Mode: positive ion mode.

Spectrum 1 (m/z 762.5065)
peaks = [(120.965,5.5),(184.073,45.5),(185.076,4.7),(195.004,3.3),(337.272,10.5),(377.268,2.2),(426.236,3.6),(439.223,3.3),(457.233,100.0,"C21H39NaO7P+"),(458.236,27.4),(459.242,4.6),(759.025,2.6),(760.589,3.3),(762.504,17.1)]
Likely formula C41H74NO8P ([M+Na]+, ion C41H74NNaO8P+). Class: Glycerophospholipids. Retention time: 9.9 min.
Ranked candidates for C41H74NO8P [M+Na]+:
LNAPE 18:2/N-18:2, CCCCCC=CCC=CCCCCCCCC(=O)NCCOP(=O)(O)OCC(O)COC(=O)CCCCCCCC=CCC=CCCCCC: 30%
something else: 70%

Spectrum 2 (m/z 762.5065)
peaks = [(120.966,3.1),(184.073,58.9),(185.076,2.4),(195.004,3.4),(306.279,3.9),(337.275,12.2,"C21H37O3+"),(338.277,3.3),(359.255,2.6),(377.268,2.4),(426.236,4.7,"C20H38NNaO5P+"),(439.221,4.9,"C21H37NaO6P+"),(457.233,100.0,"C21H39NaO7P+"),(458.238,21.4),(459.246,4.6),(601.520,4.5,"C39H69O4+"),(602.520,2.0),(758.522,3.8),(759.023,6.7),(759.529,3.6),(760.591,5.4),(762.500,16.1,"C41H74NNaO8P+ (precursor)")]
Ion formula C41H74NNaO8P+; adduct and structure open. Class: Glycerophospholipids. Retention time: 9.9 min.

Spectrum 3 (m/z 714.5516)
peaks = [(184.073,4.8),(233.226,5.0,"C17H29+"),(245.227,6.0,"C18H29+"),(250.253,9.4,"C17H32N+"),(262.253,100.0,"C18H32N+"),(263.258,20.2),(272.259,7.3,"C16H34NO2+"),(280.264,20.3,"C18H34NO+"),(304.262,6.8),(504.480,6.2,"C33H62NO2+"),(516.478,22.1,"C34H62NO2+"),(517.480,9.0),(518.495,7.6,"C34H64NO2+"),(534.490,22.7,"C34H64NO3+"),(535.490,12.1),(571.472,19.3,"C37H63O4+"),(572.474,7.5),(575.503,38.9,"C37H67O4+"),(576.504,11.2),(696.536,7.9),(697.545,6.4),(711.430,6.3)]
Tentatively the lipid HexCer 34:2;O3 (C40H75NO9, [M+H]+). Retention time: 10.0 min.

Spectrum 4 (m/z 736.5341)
peaks = [(304.264,3.4),(306.279,100.0,"C20H36NO+"),(307.282,13.1),(308.293,2.4),(337.273,5.8,"C21H37O3+"),(438.287,2.3),(736.534,47.3,"C40H75NNaO9+ (precursor)")]
Tentatively the lipid HexCer 34:2;O3 (C40H75NO9, [M+Na]+). This ion alone may not settle the call. Retention time: 10.0 min.

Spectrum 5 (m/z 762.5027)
peaks = [(120.965,3.4),(184.074,45.0),(185.077,4.5),(195.003,3.5),(337.274,12.4,"C21H37O3+"),(338.280,2.2),(359.255,2.9),(377.265,2.4),(426.239,6.7),(439.223,4.0),(455.221,2.5),(457.233,100.0),(458.236,23.1),(459.245,6.7),(575.504,3.3),(601.516,2.6),(618.511,2.1),(760.590,5.0),(762.510,15.5,"C41H74NNaO8P+ (precursor)")]
Likely formula C41H74NO8P ([M+Na]+, ion C41H74NNaO8P+). Class: Glycerophospholipids. Retention time: 10.1 min.
Ranked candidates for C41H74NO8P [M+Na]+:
LNAPE 18:2/N-18:2, CCCCCC=CCC=CCCCCCCCC(=O)NCCOP(=O)(O)OCC(O)COC(=O)CCCCCCCC=CCC=CCCCCC: 30%
something else: 70%

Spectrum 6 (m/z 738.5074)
peaks = [(95.086,2.6),(109.101,2.1),(121.101,3.5),(123.117,2.0),(135.117,2.6),(261.222,3.1),(263.238,4.4,"C18H31O+"),(304.263,3.0),(306.279,15.4,"C20H36NO+"),(307.282,2.8),(335.259,2.7),(337.274,4.2,"C21H37O3+"),(597.489,100.0),(598.492,44.7),(599.495,8.8)]
Tentatively the lipid PE 34:2 (C39H74NO8P, [M+Na]+). This ion alone may not settle the call. Retention time: 10.1 min.

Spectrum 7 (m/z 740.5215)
peaks = [(184.074,5.3,"C5H15NO4P+"),(304.264,4.2,"C20H34NO+"),(306.278,100.0,"C20H36NO+"),(307.282,23.4),(308.288,3.7),(337.276,7.0),(597.487,27.1),(598.491,12.4),(599.497,3.2)]
Likely LNAPE 18:2/N-18:2, CCCCCC=CCC=CCCCCCCCC(=O)NCCOP(=O)(O)OCC(O)COC(=O)CCCCCCCC=CCC=CCCCCC or a close isomer (C41H74NO8P, [M+H]+). Retention time: 10.4 min.
Ranked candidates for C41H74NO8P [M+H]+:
LNAPE 18:2/N-18:2, CCCCCC=CCC=CCCCCCCCC(=O)NCCOP(=O)(O)OCC(O)COC(=O)CCCCCCCC=CCC=CCCCCC: 75%
something else: 25%

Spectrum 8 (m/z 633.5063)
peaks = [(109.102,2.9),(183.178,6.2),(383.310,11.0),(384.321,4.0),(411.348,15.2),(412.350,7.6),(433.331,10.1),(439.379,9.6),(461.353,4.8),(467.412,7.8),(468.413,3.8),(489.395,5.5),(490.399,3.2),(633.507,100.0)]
Ion formula C37H70NaO6+; adduct and structure open. A better scan would help confirm this. Retention time: 10.4 min.

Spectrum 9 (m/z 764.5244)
peaks = [(117.090,1.9,"C6H13O2+"),(157.102,2.1),(184.074,10.2,"C5H15NO4P+"),(185.077,3.1),(186.079,1.8),(337.273,1.8,"C21H37O3+"),(380.246,1.8),(409.265,2.4),(426.241,2.1,"C22H37NO5P+"),(438.289,3.3,"C25H43O4P+•"),(438.796,2.7),(457.233,25.9,"C23H38O7P+"),(458.233,5.7),(467.309,5.7),(496.336,2.7),(583.902,1.9),(621.422,1.8),(679.459,2.5),(761.525,2.0),(761.579,2.2),(762.510,3.5),(764.525,100.0,"C43H75NO8P+ (precursor)")]
Best ion formula, uncertain: C43H75NO8P+. Retention time: 10.6 min.

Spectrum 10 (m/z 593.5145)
peaks = [(83.086,2.3),(85.102,2.4),(95.085,5.5,"C7H11+"),(109.101,7.9,"C8H13+"),(123.116,6.2,"C9H15+"),(133.102,2.4),(137.133,3.4),(147.117,3.1),(149.132,2.8),(161.133,2.6),(163.147,3.0),(239.237,5.4,"C16H31O+"),(245.226,6.6,"C18H29+"),(257.248,3.8),(263.237,13.3,"C18H31O+"),(264.239,2.9),(313.274,100.0,"C19H37O3+"),(314.277,21.0),(337.274,69.4,"C21H37O3+"),(338.277,15.6),(575.504,20.9,"C37H67O4+ loss of H2O"),(576.506,9.7)]
Best ion formula, uncertain: C37H69O5+. Retention time: 10.7 min.

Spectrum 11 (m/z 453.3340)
peaks = [(187.036,100.0,"C9H8NaO3+"),(188.041,11.4),(205.045,4.6),(453.336,16.8,"C28H46NaO3+ (precursor)")]
Best ion formula, uncertain: C28H46NaO3+. Retention time: 10.7 min.
Ranked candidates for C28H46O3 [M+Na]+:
Cc1c(O)cc2c(c1C=O)OC(C)(CCCC(C)CCCC(C)CCCC(C)C)CC2: 11%
Cc1cc(O)c(C=O)c2c1OC(C)(CCCC(C)CCCC(C)CCCC(C)C)CC2: 10%
CC(=O)c1c(O)ccc2c1OC(C)(CCCC(C)CCCC(C)CCCC(C)C)CC2: 6%
CC(=O)c1cc2c(cc1O)OC(C)(CCCC(C)CCCC(C)CCCC(C)C)CC2: 4%
something else: 69%

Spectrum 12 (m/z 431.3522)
peaks = [(109.102,4.0,"C8H13+"),(137.058,13.5),(149.097,6.2,"C10H13O+"),(151.075,38.2,"C9H11O2+"),(159.080,4.1,"C11H11O+"),(165.054,27.3,"C9H9O3+"),(165.091,22.8,"C10H13O2+"),(166.062,3.9),(167.070,100.0,"C9H11O3+"),(168.072,7.5),(177.092,4.6),(179.070,18.5,"C10H11O3+"),(179.103,6.9),(192.080,4.6),(193.085,13.8,"C11H13O3+"),(203.105,6.8),(207.102,11.8,"C12H15O3+"),(217.124,3.8),(221.116,13.0),(413.344,5.9),(429.321,11.3),(431.353,13.0,"C28H47O3+ (precursor)")]
Likely formula C28H46O3 ([M+H]+, ion C28H47O3+). Retention time: 10.7 min.
Ranked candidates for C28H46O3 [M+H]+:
CC1=C(C)C2=C(CCC(C)(CCCC(C)CCCC(C)CCCC(C)C)O2)C(=O)C1=O: 11%
CC(=CCC1=C(O)C(C)=C(C)C(=O)C1=O)CCCC(C)CCCC(C)CCCC(C)C: 6%
Cc1c(O)cc2c(c1C)OC(C)(CCCC(C)CCCC(C)CCCC(C)C)CC2=O: 5%
Cc1c(O)cc2c(c1C=O)OC(C)(CCCC(C)CCCC(C)CCCC(C)C)CC2: 3%
something else: 75%

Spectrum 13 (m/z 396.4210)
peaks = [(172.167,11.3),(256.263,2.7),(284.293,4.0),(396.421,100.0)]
Best ion formula, uncertain: C26H54NO+. Retention time: 10.9 min.

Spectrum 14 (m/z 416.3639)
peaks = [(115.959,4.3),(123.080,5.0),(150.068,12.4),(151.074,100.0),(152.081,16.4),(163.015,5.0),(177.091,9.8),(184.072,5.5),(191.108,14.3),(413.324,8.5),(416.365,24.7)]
Fragments with one fitting formula: 152.081 C7H10N3O+. Candidate ion formulas, none certain: C26H46N3O+ 0.11. Retention time: 10.9 min.

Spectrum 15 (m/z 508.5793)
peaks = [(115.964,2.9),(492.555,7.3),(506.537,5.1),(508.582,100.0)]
Best ion formula, uncertain: C35H74N+. A better scan would help confirm this. Retention time: 11.0 min.

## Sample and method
Source given for the study: food metagenome
MS platform: maXis
Extract: ethanol-water
Material: food
Method: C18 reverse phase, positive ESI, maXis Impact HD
Project: GFOP - Food - Plate1-26;28
